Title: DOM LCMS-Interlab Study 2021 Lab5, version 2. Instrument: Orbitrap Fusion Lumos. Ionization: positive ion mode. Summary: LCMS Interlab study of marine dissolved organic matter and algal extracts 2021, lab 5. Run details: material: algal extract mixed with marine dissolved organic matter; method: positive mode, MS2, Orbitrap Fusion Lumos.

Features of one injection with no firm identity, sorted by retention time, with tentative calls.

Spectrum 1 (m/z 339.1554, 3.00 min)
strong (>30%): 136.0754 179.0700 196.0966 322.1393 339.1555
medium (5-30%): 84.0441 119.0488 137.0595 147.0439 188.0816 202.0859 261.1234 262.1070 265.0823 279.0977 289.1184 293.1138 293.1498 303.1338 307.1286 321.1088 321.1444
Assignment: [M+H]+ of C16H22N2O6; a weak lead is COC(=O)C(N)CCC(=O)NC(Cc1ccc(O)cc1)C(=O)OC or something close to it. Class: Carboxylic acids and derivatives. (p = 0.52).
Assigned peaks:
84.0441 C4H6NO+
119.0488 C8H7O+
136.0754 C8H10NO+
137.0595 C8H9O2+
147.0439 C9H7O2+
179.0700 C10H11O3+
196.0966 C10H14NO3+
202.0859 C12H12NO2+
261.1234 C14H17N2O3+ loss of C2H6O3
262.1070 C14H16NO4+ loss of C2H7NO2
279.0977 C13H15N2O5+ loss of C3H8O
289.1184 C15H17N2O4+ loss of CH6O2
293.1498 C15H21N2O4+ loss of CH2O2
303.1338 C16H19N2O4+ loss of 2 H2O
307.1286 C15H19N2O5+ loss of CH4O
321.1444 C16H21N2O5+ loss of H2O
339.1555 precursor
Candidates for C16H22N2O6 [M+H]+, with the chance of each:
COC(=O)C(N)CCC(=O)NC(Cc1ccc(O)cc1)C(=O)OC: 0.27
something else: 0.73

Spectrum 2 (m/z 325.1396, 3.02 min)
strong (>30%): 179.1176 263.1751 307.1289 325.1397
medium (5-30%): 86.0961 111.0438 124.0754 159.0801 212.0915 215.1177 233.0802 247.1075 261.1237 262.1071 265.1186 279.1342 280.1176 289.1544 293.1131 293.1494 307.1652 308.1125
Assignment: Composition C15H21N2O6+; not identified further. A better scan would help confirm this. (p = 0.93).
Assigned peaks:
86.0961 C5H12N+
111.0438 C6H7O2+
124.0754 C7H10NO+
159.0801 C11H11O+
179.1176 C10H15N2O+
212.0915 C10H14NO4+
215.1177 C13H15N2O+
233.0802 C13H13O4+ loss of C2H8N2O2
247.1075 C13H15N2O3+ loss of C2H6O3
261.1237 C14H17N2O3+ loss of CH2O2 + H2O
262.1071 C14H16NO4+ loss of CH5NO2
265.1186 C13H17N2O4+ loss of C2H4O2
279.1342 C14H19N2O4+ loss of CH2O2
280.1176 C14H18NO5+ loss of CH3NO
293.1131 C14H17N2O5+ loss of CH4O
307.1289 C15H19N2O5+ loss of H2O
308.1125 C15H18NO6+ loss of NH3
325.1397 precursor

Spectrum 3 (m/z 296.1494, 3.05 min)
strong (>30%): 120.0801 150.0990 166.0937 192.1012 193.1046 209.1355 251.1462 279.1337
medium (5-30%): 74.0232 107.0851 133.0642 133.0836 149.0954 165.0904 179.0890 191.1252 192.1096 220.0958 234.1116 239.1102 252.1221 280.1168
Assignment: Composition C15H22NO5+; not identified further. A better scan would help confirm this. Much of the strong signal is not assigned to this ion.

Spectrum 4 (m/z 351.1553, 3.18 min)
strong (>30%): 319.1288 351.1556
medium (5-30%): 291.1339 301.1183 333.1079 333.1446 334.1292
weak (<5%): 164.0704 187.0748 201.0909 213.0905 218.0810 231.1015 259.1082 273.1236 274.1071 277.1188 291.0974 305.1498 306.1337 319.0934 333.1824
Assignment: Composition C17H23N2O6+; not identified further. A better scan would help confirm this. (p = 0.96).
Assigned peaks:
164.0704 C9H10NO2+
187.0748 C12H11O2+
201.0909 C13H13O2+
213.0905 C14H13O2+
218.0810 C12H12NO3+
231.1015 C14H15O3+
273.1236 C15H17N2O3+ loss of C2H6O3
274.1071 C15H16NO4+ loss of C2H7NO2
291.0974 C14H15N2O5+ loss of C3H8O
291.1339 C15H19N2O4+ loss of C2H4O2
301.1183 C16H17N2O4+ loss of CH6O2
305.1498 C16H21N2O4+ loss of CH2O2
306.1337 C16H20NO5+ loss of CH3NO
319.1288 C16H19N2O5+ loss of CH4O
333.1446 C17H21N2O5+ loss of H2O
351.1556 precursor

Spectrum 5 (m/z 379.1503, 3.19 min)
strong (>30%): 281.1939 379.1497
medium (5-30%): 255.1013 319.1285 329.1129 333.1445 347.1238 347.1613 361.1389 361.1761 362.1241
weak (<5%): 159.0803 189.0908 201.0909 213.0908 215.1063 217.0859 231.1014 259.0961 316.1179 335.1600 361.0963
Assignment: Composition C18H23N2O7+; not identified further. A better scan would help confirm this. (p = 0.96).
Assigned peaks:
159.0803 C11H11O+
189.0908 C12H13O2+
201.0909 C13H13O2+
213.0908 C14H13O2+
215.1063 C14H15O2+
217.0859 C13H13O3+
231.1014 C14H15O3+
255.1013 C16H15O3+
259.0961 C15H15O4+
316.1179 C17H18NO5+ loss of CH5NO2
319.1285 C16H19N2O5+ loss of C2H4O2
329.1129 C17H17N2O5+ loss of CH6O2
333.1445 C17H21N2O5+ loss of CH2O2
335.1600 C17H23N2O5+ loss of CO2
347.1238 C17H19N2O6+ loss of CH4O
361.1389 C18H21N2O6+ loss of H2O
379.1497 precursor

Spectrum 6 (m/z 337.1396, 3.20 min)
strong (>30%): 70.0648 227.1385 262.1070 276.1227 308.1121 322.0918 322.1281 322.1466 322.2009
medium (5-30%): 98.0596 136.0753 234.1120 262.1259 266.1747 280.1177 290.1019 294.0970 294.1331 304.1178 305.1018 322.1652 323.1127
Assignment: Ion formula probably C16H21N2O6+. (p = 0.50).
Assigned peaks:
70.0648 C4H8N+
98.0596 C5H8NO+
136.0753 C8H10NO+
234.1120 C13H16NO3+
262.1070 C14H16NO4+ loss of C2H5NO2
276.1227 C15H18NO4+ loss of CH3NO2
280.1177 C14H18NO5+ loss of C2H3NO
290.1019 C15H16NO5+ loss of CH5NO
294.0970 C14H16NO6+ loss of C2H5N
294.1331 C15H20NO5+ loss of HNCO
308.1121 C15H18NO6+ loss of CH3N

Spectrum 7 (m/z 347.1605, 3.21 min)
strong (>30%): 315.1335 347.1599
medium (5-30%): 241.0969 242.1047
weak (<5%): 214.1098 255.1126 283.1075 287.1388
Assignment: [M+H]+ of C18H22N2O5; a weak lead is COc1cc(-c2nc3c(n2O)C(=O)CC(C)(C)C3)cc(OC)c1OC or something close to it. (p = 0.52).
Assigned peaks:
241.0969 C14H13N2O2+
283.1075 C16H15N2O3+ loss of C2H8O2
287.1388 C16H19N2O3+ loss of C2H4O2
315.1335 C17H19N2O4+ loss of CH4O
347.1599 precursor

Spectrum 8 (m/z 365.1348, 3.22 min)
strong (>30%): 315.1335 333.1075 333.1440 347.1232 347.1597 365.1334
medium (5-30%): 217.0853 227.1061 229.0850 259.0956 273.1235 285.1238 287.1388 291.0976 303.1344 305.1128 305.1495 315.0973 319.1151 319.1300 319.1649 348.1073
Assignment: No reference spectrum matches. Formula: undetermined. Losses from the precursor: H2O to 347.1232, CH4O to 333.1075, C2H4O2 to 305.1128.

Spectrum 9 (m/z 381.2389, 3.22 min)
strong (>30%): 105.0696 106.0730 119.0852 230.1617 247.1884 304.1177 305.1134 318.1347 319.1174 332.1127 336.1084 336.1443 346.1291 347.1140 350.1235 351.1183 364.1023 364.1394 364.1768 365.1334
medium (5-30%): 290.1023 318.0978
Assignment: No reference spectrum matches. Formula: undetermined. Fragments with one fitting formula: 119.0852 C9H11+, 105.0696 C8H9+.

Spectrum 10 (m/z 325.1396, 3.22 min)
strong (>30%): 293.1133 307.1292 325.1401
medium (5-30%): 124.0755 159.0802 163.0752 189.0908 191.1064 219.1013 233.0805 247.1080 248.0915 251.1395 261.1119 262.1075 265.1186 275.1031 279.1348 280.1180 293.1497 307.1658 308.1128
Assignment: Composition C15H21N2O6+; not identified further. (p = 1.00).
Assigned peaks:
124.0755 C7H10NO+
159.0802 C11H11O+
163.0752 C10H11O2+
189.0908 C12H13O2+
191.1064 C12H15O2+
219.1013 C13H15O3+
233.0805 C13H13O4+ loss of C2H8N2O2
247.1080 C13H15N2O3+ loss of C2H6O3
248.0915 C13H14NO4+ loss of C2H7NO2
262.1075 C14H16NO4+ loss of CH5NO2
265.1186 C13H17N2O4+ loss of C2H4O2
280.1180 C14H18NO5+ loss of CH3NO
293.1133 C14H17N2O5+ loss of CH4O
308.1128 C15H18NO6+ loss of NH3
325.1401 precursor

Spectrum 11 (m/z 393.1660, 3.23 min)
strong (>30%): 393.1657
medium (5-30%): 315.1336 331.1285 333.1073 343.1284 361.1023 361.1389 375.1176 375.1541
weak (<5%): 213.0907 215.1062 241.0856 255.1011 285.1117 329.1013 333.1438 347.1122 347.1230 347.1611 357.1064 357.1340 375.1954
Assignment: Ion formula probably C19H25N2O7+. A better scan would help confirm this. (p = 0.80).
Assigned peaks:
213.0907 C14H13O2+
215.1062 C14H15O2+
241.0856 C15H13O3+
255.1011 C16H15O3+
285.1117 C17H17O4+
315.1336 C17H19N2O4+ loss of C2H6O3
329.1013 C18H17O6+ loss of CH8N2O
331.1285 C17H19N2O5+ loss of C2H6O2
333.1073 C16H17N2O6+ loss of C3H8O
333.1438 C17H21N2O5+ loss of C2H4O2
343.1284 C18H19N2O5+ loss of CH6O2
347.1122 C18H19O7+ loss of CH6N2
347.1230 C17H19N2O6+ loss of C2H6O
361.1389 C18H21N2O6+ loss of CH4O
375.1541 C19H23N2O6+ loss of H2O
393.1657 precursor

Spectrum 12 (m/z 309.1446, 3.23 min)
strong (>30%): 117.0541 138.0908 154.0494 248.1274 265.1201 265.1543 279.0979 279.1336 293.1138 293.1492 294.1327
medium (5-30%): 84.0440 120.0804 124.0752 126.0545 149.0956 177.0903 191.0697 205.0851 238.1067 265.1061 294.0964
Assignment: Composition C15H21N2O5+; not identified further. A better scan would help confirm this. (p = 0.92).
Assigned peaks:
84.0440 C4H6NO+
117.0541 C5H9O3+
120.0804 C8H10N+
124.0752 C7H10NO+
126.0545 C6H8NO2+
138.0908 C8H12NO+
149.0956 C10H13O+
154.0494 C7H8NO3+
177.0903 C11H13O2+
191.0697 C11H11O3+
205.0851 C12H13O3+
238.1067 C12H16NO4+ loss of C3H5NO
248.1274 C14H18NO3+ loss of CH3NO2
265.1061 C14H17O5+ loss of CH4N2
265.1543 C14H21N2O3+ loss of CO2
279.1336 C14H19N2O4+ loss of CH2O

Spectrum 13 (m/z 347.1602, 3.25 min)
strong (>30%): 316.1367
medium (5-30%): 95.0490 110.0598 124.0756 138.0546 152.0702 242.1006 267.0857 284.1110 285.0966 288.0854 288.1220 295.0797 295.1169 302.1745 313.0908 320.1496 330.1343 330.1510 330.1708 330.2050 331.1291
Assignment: Composition C18H23N2O5+; not identified further. A better scan would help confirm this. Much of the strong signal is not assigned to this ion.

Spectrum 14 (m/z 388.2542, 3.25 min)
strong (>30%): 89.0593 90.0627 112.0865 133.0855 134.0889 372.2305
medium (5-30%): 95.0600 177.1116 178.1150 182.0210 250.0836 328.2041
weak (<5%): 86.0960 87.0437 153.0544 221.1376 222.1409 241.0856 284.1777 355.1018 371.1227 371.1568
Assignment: [M+NH4]+ of C16H34O9, probably Octaethylene glycol, OCCOCCOCCOCCOCCOCCOCCOCCO. Much of the strong signal is not assigned to this ion.

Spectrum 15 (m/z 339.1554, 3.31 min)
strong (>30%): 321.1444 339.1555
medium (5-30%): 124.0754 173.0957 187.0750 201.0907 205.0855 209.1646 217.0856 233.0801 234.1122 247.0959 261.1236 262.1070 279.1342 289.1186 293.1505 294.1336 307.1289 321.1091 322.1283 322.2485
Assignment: Ion formula probably C16H23N2O6+. (p = 0.87).
Assigned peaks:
124.0754 C7H10NO+
173.0957 C12H13O+
187.0750 C12H11O2+
201.0907 C13H13O2+
205.0855 C12H13O3+
209.1646 C12H21N2O+
217.0856 C13H13O3+
233.0801 C13H13O4+
234.1122 C13H16NO3+
247.0959 C14H15O4+ loss of C2H8N2O2
261.1236 C14H17N2O3+ loss of C2H6O3
262.1070 C14H16NO4+ loss of C2H7NO2
279.1342 C14H19N2O4+ loss of C2H4O2
294.1336 C15H20NO5+ loss of CH3NO
307.1289 C15H19N2O5+ loss of CH4O
321.1444 C16H21N2O5+ loss of H2O
322.1283 C16H20NO6+ loss of NH3
339.1555 precursor

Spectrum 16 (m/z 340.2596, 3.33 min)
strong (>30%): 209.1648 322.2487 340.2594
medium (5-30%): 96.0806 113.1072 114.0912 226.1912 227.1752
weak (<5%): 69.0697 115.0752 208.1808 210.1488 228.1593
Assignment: [M+H]+ of C18H33N3O3, probably O=C1CCCCCNC(=O)CCCCCNC(=O)CCCCCN1. (p = 0.75).
Assigned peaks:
69.0697 C5H9+
96.0806 C6H10N+
113.1072 C6H13N2+
114.0912 C6H12NO+
209.1648 C12H21N2O+
226.1912 C12H24N3O+
227.1752 C12H23N2O2+
322.2487 C18H32N3O2+ loss of H2O
340.2594 precursor
Candidates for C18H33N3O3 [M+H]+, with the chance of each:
O=C1CCCCCNC(=O)CCCCCNC(=O)CCCCCN1: 0.75
something else: 0.25

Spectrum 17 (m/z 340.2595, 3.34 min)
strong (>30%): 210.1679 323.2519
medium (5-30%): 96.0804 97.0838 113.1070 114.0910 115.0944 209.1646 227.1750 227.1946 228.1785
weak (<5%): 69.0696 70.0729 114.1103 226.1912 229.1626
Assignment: Composition C18H34N3O3+; not identified further. A better scan would help confirm this. Much of the strong signal is not assigned to this ion.

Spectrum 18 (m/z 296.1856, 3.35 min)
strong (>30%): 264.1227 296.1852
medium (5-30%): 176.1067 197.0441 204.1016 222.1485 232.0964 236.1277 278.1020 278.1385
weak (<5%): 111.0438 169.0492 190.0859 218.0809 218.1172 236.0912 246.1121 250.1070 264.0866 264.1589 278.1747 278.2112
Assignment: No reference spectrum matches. Formula: undetermined. Fragments with one fitting formula: 169.0492 C8H9O4+, 111.0438 C6H7O2+.

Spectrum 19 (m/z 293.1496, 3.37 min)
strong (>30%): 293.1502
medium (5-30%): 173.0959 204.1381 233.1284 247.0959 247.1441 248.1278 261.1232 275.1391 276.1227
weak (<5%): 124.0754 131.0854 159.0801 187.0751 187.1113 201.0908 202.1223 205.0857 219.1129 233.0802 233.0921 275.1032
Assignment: C15H21N2O4+; most likely C15H20N2O4 as [M+H]+. No structure assigned. (p = 0.80).
Assigned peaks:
124.0754 C7H10NO+
131.0854 C10H11+
159.0801 C11H11O+
173.0959 C12H13O+
187.0751 C12H11O2+
187.1113 C13H15O+
201.0908 C13H13O2+ loss of C2H8N2O2
202.1223 C13H16NO+ loss of C2H5NO3
204.1381 C13H18NO+ loss of C2H3NO3
205.0857 C12H13O3+ loss of C3H8N2O
219.1129 C12H15N2O2+ loss of C3H6O2
233.0802 C13H13O4+ loss of C2H8N2
233.0921 C12H13N2O3+ loss of C3H8O
233.1284 C13H17N2O2+ loss of C2H4O2
247.0959 C14H15O4+ loss of CH6N2
247.1441 C14H19N2O2+ loss of CH2O2
248.1278 C14H18NO3+ loss of CH3NO
261.1232 C14H17N2O3+ loss of CH4O
275.1391 C15H19N2O3+ loss of H2O
276.1227 C15H18NO4+ loss of NH3
293.1502 precursor
Candidates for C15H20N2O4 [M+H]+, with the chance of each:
Bripiodionen, CC(C)C1OC(=C2C(=O)C(CC(N)=O)N=C2O)C=CC1C: 0.09
Epiderstatin, CC1CC(C)C(O)=NC1=CC(=O)CC1CC(=O)N=C(O)C1: 0.09
something else: 0.82

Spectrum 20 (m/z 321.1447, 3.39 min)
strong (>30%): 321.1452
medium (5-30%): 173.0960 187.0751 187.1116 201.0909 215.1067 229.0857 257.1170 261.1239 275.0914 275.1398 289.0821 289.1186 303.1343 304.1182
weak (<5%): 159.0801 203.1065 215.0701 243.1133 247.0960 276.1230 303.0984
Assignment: Composition C16H21N2O5+; not identified further. A better scan would help confirm this. (p = 0.94).
Assigned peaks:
159.0801 C11H11O+
173.0960 C12H13O+
187.0751 C12H11O2+
187.1116 C13H15O+
201.0909 C13H13O2+
203.1065 C13H15O2+
215.0701 C13H11O3+
215.1067 C14H15O2+
229.0857 C14H13O3+ loss of C2H8N2O2
247.0960 C14H15O4+ loss of C2H6N2O
275.0914 C15H15O5+ loss of CH6N2
276.1230 C15H18NO4+ loss of CH3NO
289.1186 C15H17N2O4+ loss of CH4O
304.1182 C16H18NO5+ loss of NH3
321.1452 precursor
Candidates, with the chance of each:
Pyriferine b, C=C1CCC(OC)C(=O)C1=C(O)C1(C)NC(=O)CCC(N)C(=O)O1 as [M+H-H2O]+: 0.16
CC1CCC2C(OC(=O)C23CCN=N3)C(C)(O)C12C=CC(=O)O2 as [M+H]+: 0.03
CC1CCC2C(OC(=O)C23CCN=N3)C2(C)OC(=O)C=CC12O as [M+H]+: 0.03
something else: 0.78

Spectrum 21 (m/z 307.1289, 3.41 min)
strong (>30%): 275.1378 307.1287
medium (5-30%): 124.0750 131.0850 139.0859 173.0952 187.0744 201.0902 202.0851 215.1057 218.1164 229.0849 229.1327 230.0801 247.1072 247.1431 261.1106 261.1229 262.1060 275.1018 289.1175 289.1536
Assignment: Composition C15H19N2O5+; not identified further. (p = 0.99).
Assigned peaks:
124.0750 C7H10NO+
131.0850 C10H11+
139.0859 C7H11N2O+
173.0952 C12H13O+
187.0744 C12H11O2+
201.0902 C13H13O2+
202.0851 C12H12NO2+
215.1057 C14H15O2+ loss of CH4N2O3
218.1164 C13H16NO2+ loss of C2H3NO3
229.0849 C14H13O3+ loss of CH6N2O2
229.1327 C14H17N2O+ loss of CH2O4
230.0801 C13H12NO3+ loss of C2H7NO2
247.1072 C13H15N2O3+ loss of C2H4O2
261.1229 C14H17N2O3+ loss of CH2O2
262.1060 C14H16NO4+ loss of CH3NO
275.1018 C14H15N2O4+ loss of CH4O
289.1175 C15H17N2O4+ loss of H2O
307.1287 precursor

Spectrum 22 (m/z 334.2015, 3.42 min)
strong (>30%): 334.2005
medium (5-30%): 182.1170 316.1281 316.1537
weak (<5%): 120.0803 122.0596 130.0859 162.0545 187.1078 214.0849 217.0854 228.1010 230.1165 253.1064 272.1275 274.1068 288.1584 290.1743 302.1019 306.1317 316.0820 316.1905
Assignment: Ion formula probably C19H28NO4+. (p = 0.86).
Assigned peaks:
120.0803 C8H10N+
122.0596 C7H8NO+
130.0859 C6H12NO2+
162.0545 C9H8NO2+
182.1170 C10H16NO2+
217.0854 C13H13O3+
230.1165 C14H16NO2+
272.1275 C16H18NO3+ loss of C3H10O
288.1584 C17H22NO3+ loss of C2H6O
290.1743 C17H24NO3+ loss of C2H4O
316.1905 C19H26NO3+ loss of H2O
334.2005 precursor
